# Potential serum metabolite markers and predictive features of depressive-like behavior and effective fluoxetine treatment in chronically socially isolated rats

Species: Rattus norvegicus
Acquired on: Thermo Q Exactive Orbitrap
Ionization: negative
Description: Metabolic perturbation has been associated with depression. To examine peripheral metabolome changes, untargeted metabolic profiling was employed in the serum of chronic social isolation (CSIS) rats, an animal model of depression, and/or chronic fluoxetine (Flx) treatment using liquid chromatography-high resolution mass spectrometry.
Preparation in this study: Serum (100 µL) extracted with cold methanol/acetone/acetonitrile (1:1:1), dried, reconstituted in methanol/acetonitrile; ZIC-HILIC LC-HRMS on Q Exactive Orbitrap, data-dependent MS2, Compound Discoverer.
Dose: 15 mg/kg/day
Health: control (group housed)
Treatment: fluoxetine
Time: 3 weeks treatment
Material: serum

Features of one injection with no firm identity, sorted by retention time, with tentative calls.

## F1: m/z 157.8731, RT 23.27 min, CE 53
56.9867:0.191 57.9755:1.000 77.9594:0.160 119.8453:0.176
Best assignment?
Likely inorganic or metal-containing ion.

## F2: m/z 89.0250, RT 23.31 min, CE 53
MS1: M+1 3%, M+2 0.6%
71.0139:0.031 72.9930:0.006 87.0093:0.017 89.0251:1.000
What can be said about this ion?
Losses from the precursor: H2O to 71.0139. Ion C3H5O3-, likely [M-H]- of C3H6O3; structure open.
Candidates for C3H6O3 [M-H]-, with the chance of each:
- 17% Lactic acid, CC(O)C(=O)O
- 8% 1,1-dihydroxypropan-2-one, CC(=O)C(O)O
- 6% Dihydroxyacetone, O=C(CO)CO
- 5% prop-2-ene-1,1,2-triol, C=C(O)C(O)O
- 4% 3,3-dihydroxypropanal, O=CCC(O)O
- 60% other

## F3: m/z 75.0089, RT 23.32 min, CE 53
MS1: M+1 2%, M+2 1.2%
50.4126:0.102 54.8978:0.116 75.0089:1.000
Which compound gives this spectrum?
Ion formula C2H3O3-; adduct and structure open. This scan alone may not settle the call.

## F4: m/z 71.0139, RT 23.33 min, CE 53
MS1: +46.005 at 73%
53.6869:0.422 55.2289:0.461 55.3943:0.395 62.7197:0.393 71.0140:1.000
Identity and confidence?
Best ion formula, uncertain: C3H3O2-. Another ion of the same compound would help confirm this. Some main peaks are unassigned, so the spectrum may be mixed.

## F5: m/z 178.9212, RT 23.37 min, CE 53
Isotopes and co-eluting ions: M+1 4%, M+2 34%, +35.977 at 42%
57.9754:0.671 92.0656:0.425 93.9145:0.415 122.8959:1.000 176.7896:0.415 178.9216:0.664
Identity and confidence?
Likely inorganic or metal-containing ion.

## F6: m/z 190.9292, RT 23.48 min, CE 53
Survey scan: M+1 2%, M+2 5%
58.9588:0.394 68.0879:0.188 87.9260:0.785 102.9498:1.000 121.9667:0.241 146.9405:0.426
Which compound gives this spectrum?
Likely inorganic or metal-containing ion.

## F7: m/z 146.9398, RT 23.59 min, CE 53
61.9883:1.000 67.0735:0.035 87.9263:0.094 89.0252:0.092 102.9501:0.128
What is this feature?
Likely inorganic or metal-containing ion. This scan alone may not settle the call. The spectrum may be mixed.

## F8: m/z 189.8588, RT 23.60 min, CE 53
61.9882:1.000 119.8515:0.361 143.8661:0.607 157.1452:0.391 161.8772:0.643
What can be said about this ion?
Likely inorganic or metal-containing ion. This scan alone may not settle the call.

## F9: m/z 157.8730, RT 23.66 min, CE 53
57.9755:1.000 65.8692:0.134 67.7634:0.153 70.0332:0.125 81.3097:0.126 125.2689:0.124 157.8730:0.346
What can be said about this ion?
Likely inorganic or metal-containing ion. This scan alone may not settle the call.

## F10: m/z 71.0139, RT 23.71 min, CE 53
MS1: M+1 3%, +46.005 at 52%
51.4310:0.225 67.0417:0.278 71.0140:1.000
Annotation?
Best ion formula, uncertain: C3H3O2-. Another ion of the same compound would help confirm this.

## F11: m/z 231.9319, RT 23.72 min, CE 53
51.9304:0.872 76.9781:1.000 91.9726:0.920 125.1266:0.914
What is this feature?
Likely inorganic or metal-containing ion.

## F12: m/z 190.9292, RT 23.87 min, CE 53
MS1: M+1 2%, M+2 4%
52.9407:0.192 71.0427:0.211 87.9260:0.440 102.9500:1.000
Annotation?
Likely inorganic or metal-containing ion.

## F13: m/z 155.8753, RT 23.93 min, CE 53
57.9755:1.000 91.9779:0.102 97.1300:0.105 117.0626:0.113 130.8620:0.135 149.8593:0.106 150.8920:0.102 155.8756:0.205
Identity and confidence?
Likely inorganic or metal-containing ion.

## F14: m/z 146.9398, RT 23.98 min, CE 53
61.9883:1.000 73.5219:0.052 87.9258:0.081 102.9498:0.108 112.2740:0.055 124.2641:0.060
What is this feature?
Likely inorganic or metal-containing ion. This scan alone may not settle the call. The spectrum may be mixed.

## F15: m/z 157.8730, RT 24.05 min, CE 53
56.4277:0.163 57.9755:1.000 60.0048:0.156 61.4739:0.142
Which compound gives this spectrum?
Likely inorganic or metal-containing ion. This scan alone may not settle the call.

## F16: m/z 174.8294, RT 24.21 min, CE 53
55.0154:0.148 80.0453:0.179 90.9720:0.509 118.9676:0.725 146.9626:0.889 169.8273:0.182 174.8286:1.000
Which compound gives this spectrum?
Likely inorganic or metal-containing ion. The spectrum may be mixed.
